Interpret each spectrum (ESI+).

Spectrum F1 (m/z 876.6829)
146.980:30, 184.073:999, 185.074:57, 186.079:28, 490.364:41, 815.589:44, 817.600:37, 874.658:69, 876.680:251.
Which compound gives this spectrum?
Likely formula C52H94NO7P ([M+H]+, ion C52H95NO7P+). (p = 0.85). RT = 13.3 min.
Peak assignments: 876.680: C52H95NO7P+ (precursor); 490.364: C26H53NO5P+

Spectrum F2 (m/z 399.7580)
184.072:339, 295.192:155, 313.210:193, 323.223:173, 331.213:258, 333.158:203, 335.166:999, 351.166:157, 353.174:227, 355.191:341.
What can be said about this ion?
No annotation. RT = 13.4 min

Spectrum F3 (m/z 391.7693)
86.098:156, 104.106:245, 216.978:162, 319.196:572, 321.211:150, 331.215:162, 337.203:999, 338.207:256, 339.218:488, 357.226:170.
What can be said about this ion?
Unassigned. RT = 13.4 min

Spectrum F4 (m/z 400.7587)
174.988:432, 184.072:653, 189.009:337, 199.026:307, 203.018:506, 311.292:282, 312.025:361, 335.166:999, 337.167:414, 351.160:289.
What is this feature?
Unknown. RT = 13.3 min

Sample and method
Organism or sample type: Homo sapiens
MS platform: maXis
Preparation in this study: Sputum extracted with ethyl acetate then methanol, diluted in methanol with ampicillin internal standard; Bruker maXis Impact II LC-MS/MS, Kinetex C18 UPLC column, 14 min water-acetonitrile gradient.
Clinical group: cystic fibrosis
Extract: ethyl acetate and methanol
Method: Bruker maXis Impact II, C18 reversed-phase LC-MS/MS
Material: sputum
Title: Longitudinal CF Sputum Samples
